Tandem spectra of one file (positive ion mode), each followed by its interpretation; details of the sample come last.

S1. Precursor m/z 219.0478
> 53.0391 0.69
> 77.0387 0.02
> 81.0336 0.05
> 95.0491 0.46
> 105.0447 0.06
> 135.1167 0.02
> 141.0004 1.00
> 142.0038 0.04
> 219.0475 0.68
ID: [M+H]+ of C12H10O2S, probably Diphenylsulfone, O=S(=O)(c1ccccc1)c1ccccc1. Class: Benzene and substituted derivatives. Estimated probability 0.88. Retention time: 3 s.
Ranked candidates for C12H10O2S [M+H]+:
- Diphenylsulfone, O=S(=O)(c1ccccc1)c1ccccc1 88%
- something else 12%

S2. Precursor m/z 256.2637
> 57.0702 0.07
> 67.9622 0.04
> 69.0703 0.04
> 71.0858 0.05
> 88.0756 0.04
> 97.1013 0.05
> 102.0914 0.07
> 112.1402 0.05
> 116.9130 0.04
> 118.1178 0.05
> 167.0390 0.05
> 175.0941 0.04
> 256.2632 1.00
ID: Peaks explained: 102.0914 C5H12NO+, 57.0702 C4H9+. C16H34NO+; most likely C16H33NO as [M+H]+. No structure assigned. Estimated probability 0.82. Retention time: 4 s.
Ranked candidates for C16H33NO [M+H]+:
- Palmitamide, CCCCCCCCCCCCCCCC(N)=O 23%
- something else 77%

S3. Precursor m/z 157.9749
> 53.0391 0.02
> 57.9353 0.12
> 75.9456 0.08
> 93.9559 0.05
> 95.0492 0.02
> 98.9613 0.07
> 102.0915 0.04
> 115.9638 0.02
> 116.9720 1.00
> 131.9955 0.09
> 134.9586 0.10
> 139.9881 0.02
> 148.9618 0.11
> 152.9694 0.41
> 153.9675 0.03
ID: Likely inorganic or metal-containing ion. Estimated probability 0.80. Retention time: 5 s.

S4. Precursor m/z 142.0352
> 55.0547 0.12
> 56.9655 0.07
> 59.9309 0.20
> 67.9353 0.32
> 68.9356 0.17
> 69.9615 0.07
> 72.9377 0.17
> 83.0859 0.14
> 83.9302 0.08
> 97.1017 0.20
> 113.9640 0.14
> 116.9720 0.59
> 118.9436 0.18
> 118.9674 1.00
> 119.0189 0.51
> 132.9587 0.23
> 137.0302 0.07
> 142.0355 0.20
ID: No confident match or formula. Retention time: 5 s.

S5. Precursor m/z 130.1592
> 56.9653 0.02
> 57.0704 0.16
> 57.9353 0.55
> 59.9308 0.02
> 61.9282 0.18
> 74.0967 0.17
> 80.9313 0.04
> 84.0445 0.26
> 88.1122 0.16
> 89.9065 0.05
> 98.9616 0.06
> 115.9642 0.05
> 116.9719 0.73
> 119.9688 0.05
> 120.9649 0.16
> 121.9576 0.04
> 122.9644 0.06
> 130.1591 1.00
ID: Fragments: 88.1122 C5H14N+, 74.0967 C4H12N+, 57.0704 C4H9+. Ion formula C8H20N+; adduct and structure open. Some main peaks are unassigned, so the spectrum may be mixed. Retention time: 5 s.

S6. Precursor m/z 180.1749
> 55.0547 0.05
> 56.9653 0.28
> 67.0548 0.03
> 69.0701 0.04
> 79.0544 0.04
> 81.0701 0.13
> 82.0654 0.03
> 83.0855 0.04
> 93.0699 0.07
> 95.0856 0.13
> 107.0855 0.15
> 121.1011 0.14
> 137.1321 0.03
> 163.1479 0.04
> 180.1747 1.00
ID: Fragment formulas: 121.1011 C9H13+, 107.0855 C8H11+, 95.0856 C7H11+, 81.0701 C6H9+. Ion formula C12H22N+; adduct and structure open. Estimated probability 0.99. Retention time: 5 s.

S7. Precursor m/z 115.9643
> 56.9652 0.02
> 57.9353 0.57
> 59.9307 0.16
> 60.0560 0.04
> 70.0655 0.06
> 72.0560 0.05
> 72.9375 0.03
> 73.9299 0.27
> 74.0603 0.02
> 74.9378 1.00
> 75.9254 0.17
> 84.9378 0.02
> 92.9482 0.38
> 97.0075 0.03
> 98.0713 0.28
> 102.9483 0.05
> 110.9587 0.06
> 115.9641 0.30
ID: Likely inorganic or metal-containing ion. Estimated probability 0.80. Retention time: 6 s.

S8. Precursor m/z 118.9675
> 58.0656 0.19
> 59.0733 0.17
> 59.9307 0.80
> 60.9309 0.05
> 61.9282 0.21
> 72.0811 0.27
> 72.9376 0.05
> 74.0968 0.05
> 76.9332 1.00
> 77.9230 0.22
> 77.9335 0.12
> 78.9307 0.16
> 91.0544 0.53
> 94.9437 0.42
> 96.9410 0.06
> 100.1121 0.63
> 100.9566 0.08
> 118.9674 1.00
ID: Likely inorganic or metal-containing ion. Estimated probability 0.80. Retention time: 6 s.

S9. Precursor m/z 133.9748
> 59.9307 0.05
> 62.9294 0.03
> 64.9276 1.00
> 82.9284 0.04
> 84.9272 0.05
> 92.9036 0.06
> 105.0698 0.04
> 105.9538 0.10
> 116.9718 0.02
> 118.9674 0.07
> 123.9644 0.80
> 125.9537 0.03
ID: Likely inorganic or metal-containing ion. Estimated probability 0.80. Retention time: 7 s.

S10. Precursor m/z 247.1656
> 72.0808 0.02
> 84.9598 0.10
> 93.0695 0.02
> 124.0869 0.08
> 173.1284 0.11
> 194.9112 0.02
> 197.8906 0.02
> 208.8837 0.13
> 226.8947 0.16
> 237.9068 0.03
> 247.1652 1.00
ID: No annotation. Retention time: 7 s.

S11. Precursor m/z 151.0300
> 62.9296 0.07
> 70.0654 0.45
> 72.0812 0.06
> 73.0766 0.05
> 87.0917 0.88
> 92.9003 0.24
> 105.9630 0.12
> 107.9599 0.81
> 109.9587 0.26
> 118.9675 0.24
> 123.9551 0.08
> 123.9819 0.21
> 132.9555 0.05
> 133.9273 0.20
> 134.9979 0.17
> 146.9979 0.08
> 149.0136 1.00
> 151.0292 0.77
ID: No confident match or formula. Retention time: 9 s.

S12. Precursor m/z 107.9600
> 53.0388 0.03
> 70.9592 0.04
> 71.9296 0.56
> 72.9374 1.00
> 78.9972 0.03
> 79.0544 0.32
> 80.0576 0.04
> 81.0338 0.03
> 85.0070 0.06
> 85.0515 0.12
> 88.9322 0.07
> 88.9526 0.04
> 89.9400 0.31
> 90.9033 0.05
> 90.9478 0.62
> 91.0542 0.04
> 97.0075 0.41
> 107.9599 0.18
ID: Likely inorganic or metal-containing ion. Estimated probability 0.80. Retention time: 11 s.

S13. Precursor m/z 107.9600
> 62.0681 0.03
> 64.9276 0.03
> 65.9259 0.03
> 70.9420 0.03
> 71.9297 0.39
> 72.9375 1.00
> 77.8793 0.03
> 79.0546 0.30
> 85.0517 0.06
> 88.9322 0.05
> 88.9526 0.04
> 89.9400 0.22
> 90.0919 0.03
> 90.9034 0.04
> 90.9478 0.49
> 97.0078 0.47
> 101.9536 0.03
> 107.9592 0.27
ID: Likely inorganic or metal-containing ion. Estimated probability 0.80. Retention time: 83 s.

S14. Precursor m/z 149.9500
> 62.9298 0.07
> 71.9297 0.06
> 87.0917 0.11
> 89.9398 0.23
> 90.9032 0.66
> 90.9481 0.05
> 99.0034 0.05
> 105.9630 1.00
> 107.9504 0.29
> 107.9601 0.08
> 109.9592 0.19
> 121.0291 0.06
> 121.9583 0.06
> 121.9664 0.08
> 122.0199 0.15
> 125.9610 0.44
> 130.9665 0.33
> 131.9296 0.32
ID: Likely inorganic or metal-containing ion. Estimated probability 0.80. Retention time: 102 s.

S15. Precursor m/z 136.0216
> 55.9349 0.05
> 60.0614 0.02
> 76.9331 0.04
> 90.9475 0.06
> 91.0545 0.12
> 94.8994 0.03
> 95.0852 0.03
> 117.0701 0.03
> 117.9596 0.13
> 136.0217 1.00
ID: Likely inorganic or metal-containing ion. Estimated probability 0.80. Retention time: 108 s.

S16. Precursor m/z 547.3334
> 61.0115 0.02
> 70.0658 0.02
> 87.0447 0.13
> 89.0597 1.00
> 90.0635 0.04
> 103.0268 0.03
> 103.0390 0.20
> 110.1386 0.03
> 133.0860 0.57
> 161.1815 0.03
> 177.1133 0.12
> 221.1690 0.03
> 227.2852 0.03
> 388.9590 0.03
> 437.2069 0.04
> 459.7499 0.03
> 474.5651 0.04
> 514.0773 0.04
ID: [M+H]+ of C24H50O13; best candidate, uncertain: dodecaethylene glycol, OCCOCCOCCOCCOCCOCCOCCOCCOCCOCCOCCOCCO. This ion alone may not settle the call. Estimated probability 0.56. Retention time: 120 s.

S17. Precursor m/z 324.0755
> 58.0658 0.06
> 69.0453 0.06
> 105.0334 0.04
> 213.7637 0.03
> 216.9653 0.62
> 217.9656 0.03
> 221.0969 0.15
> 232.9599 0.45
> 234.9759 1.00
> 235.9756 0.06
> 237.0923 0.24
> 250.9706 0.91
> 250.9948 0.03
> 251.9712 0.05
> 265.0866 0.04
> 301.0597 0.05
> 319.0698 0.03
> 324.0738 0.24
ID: No annotation. Retention time: 122 s.

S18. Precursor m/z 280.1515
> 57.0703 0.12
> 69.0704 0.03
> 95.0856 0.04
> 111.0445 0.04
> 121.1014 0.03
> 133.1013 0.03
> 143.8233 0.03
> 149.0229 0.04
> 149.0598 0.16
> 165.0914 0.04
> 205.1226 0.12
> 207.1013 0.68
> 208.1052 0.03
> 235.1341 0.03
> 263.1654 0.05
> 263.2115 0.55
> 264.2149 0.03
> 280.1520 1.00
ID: No confident match or formula. Retention time: 123 s.

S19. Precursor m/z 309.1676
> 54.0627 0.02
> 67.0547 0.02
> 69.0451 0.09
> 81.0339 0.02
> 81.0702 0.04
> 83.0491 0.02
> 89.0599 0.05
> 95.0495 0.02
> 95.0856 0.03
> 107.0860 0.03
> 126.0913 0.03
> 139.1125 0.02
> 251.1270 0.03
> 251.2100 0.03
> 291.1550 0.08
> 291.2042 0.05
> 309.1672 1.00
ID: Unknown. Retention time: 123 s.

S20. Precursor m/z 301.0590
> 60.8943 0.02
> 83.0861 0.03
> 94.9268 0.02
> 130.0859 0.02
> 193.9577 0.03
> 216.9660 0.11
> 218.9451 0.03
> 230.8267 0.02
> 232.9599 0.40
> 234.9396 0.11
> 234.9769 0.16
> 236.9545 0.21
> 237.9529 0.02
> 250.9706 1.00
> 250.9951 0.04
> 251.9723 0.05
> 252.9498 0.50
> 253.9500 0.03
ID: Likely inorganic or metal-containing ion. Estimated probability 0.65. Retention time: 123 s.

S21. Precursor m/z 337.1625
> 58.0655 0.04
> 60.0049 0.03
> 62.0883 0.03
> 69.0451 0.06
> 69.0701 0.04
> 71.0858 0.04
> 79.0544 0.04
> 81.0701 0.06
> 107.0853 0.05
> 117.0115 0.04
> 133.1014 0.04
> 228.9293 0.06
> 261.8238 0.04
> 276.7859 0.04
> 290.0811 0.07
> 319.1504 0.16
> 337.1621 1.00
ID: Best ion formula, uncertain: C16H26NaO6+. Estimated probability 0.65. Retention time: 124 s.

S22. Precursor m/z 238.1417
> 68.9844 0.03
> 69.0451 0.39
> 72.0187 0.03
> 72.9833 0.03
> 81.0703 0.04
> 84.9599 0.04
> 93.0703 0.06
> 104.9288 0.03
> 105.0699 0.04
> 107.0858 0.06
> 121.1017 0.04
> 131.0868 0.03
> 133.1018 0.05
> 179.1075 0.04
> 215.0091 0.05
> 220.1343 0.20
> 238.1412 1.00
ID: No annotation. Retention time: 124 s.

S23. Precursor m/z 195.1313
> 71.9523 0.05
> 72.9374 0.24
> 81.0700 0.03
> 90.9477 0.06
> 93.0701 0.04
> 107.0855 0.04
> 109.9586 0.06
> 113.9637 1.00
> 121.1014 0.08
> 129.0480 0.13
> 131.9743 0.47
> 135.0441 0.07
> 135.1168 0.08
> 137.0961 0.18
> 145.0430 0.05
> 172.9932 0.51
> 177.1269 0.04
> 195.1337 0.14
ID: Unknown. Retention time: 125 s.

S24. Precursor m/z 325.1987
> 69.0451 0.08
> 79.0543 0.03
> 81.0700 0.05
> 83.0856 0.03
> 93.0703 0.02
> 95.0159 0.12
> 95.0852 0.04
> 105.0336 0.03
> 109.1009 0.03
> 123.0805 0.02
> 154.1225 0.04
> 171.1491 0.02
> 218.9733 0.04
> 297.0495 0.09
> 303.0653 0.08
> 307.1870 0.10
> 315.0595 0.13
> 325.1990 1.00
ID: Unassigned. Retention time: 127 s.

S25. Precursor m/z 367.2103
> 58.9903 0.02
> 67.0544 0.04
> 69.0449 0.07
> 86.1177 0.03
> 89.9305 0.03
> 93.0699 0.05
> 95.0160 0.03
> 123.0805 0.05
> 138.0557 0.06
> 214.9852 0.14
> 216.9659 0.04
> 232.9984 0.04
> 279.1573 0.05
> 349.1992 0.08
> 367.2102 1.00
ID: Neutral losses: H2O to 349.1992. Retention time: 127 s.

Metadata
MS platform: Q Exactive
Sample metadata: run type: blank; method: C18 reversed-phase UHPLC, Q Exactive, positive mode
Study: SEED - Rat Cecum
